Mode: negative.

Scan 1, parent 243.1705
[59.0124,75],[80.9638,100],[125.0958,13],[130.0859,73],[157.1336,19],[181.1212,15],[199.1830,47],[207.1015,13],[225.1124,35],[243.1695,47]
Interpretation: Best ion formula, uncertain: C12H23N2O3-. The call may need more than this one scan. The spectrum may be mixed. Eluted at 2.1 min. Collision energy 35.

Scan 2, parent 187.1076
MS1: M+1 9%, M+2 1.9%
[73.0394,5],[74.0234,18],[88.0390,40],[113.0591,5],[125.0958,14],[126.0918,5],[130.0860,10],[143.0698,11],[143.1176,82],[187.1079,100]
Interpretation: Best ion formula, uncertain: C8H15N2O3-. The call may need more than this one scan. Eluted at 3.0 min. Collision energy 35.

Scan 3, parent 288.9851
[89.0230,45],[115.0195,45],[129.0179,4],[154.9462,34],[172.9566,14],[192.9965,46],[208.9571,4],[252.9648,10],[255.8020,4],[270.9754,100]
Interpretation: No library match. Formula: undetermined. Neutral losses: H2O to 270.9754, 2 H2O to 252.9648. Eluted at 4.3 min. Collision energy 35.

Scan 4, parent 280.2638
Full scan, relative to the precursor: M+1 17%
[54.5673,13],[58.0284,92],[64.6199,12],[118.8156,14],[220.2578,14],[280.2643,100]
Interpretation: Best ion formula, uncertain: C18H34NO-. This scan alone may not settle the call. Eluted at 4.6 min. Collision energy 35.

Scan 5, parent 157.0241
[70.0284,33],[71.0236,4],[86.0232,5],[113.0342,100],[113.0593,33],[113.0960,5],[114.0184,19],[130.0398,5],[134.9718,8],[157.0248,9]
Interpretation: Ion formula C5H5N2O4-; adduct and structure open. The spectrum may be mixed. Eluted at 5.5 min. Collision energy 35.

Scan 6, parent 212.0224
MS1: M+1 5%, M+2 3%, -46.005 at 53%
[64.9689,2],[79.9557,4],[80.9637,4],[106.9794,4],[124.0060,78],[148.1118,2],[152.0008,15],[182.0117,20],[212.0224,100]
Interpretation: Ion formula C5H10NO6S-; adduct and structure open. Eluted at 6.0 min. Collision energy 35.

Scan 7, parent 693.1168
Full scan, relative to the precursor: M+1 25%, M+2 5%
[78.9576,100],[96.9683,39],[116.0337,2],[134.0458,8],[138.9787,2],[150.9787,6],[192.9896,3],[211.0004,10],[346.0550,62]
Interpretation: Ion formula C20H27N10O14P2-; adduct and structure open. Eluted at 7.6 min. Collision energy 35.

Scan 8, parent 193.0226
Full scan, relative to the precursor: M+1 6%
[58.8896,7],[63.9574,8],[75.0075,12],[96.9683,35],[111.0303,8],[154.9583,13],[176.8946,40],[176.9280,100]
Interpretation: Likely inorganic or metal-containing ion. (p = 0.65). Eluted at 10.9 min. Collision energy 35.

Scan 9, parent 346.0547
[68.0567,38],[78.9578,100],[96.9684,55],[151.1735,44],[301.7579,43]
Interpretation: Best ion formula, uncertain: C10H13N5O7P-. Eluted at 12.1 min. Collision energy 35.

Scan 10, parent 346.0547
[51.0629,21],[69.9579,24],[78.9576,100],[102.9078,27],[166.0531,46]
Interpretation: Best ion formula, uncertain: C10H13N5O7P-. This scan alone may not settle the call. Eluted at 12.9 min. Collision energy 35.

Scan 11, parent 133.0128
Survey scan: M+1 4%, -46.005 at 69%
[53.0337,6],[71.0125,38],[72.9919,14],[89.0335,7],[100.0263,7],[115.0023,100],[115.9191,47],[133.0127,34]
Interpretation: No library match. Formula: undetermined. Neutral losses: H2O to 115.0023, C2H4O2 to 72.9919. Eluted at 13.0 min. Collision energy 35.

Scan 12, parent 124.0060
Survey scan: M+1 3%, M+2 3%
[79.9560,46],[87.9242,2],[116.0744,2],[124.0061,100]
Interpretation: Likely inorganic or metal-containing ion. This scan alone may not settle the call. (p = 0.78). Eluted at 13.4 min. Collision energy 35.

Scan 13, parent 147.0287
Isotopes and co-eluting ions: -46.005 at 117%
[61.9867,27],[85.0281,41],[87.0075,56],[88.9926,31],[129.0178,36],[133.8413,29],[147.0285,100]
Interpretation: Best ion formula, uncertain: C5H7O5-. The call may need more than this one scan. Eluted at 14.3 min. Collision energy 35.

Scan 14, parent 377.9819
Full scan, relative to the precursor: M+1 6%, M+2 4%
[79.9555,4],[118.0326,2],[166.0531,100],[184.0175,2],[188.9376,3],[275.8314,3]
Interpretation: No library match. Formula: undetermined. Eluted at 14.7 min. Collision energy 35.

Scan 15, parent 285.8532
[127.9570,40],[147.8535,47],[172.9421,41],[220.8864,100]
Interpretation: Likely inorganic or metal-containing ion. (p = 0.65). Eluted at 16.1 min. Collision energy 35.

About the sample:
Species: Mus musculus
Mass spectrometer: Thermo Q Exactive Orbitrap
Preparation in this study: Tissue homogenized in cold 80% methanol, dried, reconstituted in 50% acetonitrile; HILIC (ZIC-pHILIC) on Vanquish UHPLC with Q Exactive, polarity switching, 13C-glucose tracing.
Sample: material: placenta; genotype: wild type; method: HILIC, polarity switching, 13C-glucose tracing; chromatography: HILIC; SeQuant ZIC-HILIC (150 x 2.1mm,5um)
Title: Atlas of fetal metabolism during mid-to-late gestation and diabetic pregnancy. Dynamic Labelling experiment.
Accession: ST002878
